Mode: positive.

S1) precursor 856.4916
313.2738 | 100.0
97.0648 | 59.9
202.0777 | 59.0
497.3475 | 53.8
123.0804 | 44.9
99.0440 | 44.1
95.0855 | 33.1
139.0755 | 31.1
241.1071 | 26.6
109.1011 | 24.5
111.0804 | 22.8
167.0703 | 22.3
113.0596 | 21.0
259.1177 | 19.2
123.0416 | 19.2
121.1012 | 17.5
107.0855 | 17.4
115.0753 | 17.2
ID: By mass alone: 167.0703 C9H11O3+, 139.0755 C8H11O2+, 115.0753 C6H11O2+, 113.0596 C6H9O2+, 111.0804 C7H11O+, 109.1011 C8H13+, 107.0855 C8H11+, 99.0440 C5H7O2+, 97.0648 C6H9O+, 95.0855 C7H11+. RT = 579 s

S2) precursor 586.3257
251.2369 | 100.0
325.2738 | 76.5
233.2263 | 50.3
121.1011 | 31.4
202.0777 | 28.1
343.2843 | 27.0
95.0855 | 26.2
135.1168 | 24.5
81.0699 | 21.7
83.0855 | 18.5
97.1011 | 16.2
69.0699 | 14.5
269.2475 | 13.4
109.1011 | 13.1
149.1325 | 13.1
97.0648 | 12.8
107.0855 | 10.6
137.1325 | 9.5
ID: By mass alone: 149.1325 C11H17+, 137.1325 C10H17+, 135.1168 C10H15+, 109.1011 C8H13+, 107.0855 C8H11+, 97.1011 C7H13+, 97.0648 C6H9O+, 95.0855 C7H11+, 83.0855 C6H11+, 81.0699 C6H9+, 69.0699 C5H9+. Ranked ion formulas (unconfirmed): C29H49ClN3O7+, score 0.12. RT = 584 s

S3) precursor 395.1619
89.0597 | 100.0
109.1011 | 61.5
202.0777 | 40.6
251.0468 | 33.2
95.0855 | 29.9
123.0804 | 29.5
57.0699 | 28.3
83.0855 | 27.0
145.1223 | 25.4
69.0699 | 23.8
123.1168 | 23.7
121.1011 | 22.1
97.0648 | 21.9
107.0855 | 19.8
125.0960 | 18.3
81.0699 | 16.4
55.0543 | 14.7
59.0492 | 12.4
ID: C20H28O6P+; most likely C20H27O6P as [M+H]+. No structure assigned. This scan alone may not settle the call. Estimated probability 0.88. RT = 587 s.
Annotated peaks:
  55.0543 = C4H7+
  57.0699 = C4H9+
  59.0492 = C3H7O+
  69.0699 = C5H9+
  81.0699 = C6H9+
  83.0855 = C6H11+
  89.0597 = C4H9O2+
  95.0855 = C7H11+
  97.0648 = C6H9O+
  107.0855 = C8H11+
  109.1011 = C8H13+
  145.1223 = C8H17O2+
  251.0468 = C12H12O4P+
Structure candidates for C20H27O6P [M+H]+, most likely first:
  CCCCOCCOCCOP(=O)(Oc1ccccc1)Oc1ccccc1 (in silico) 0.16
  not listed 0.84

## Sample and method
Source given for the study: environmental samples
Method: laboratory 19
Extract: PPL solid-phase extraction
Material: algae extract
Project: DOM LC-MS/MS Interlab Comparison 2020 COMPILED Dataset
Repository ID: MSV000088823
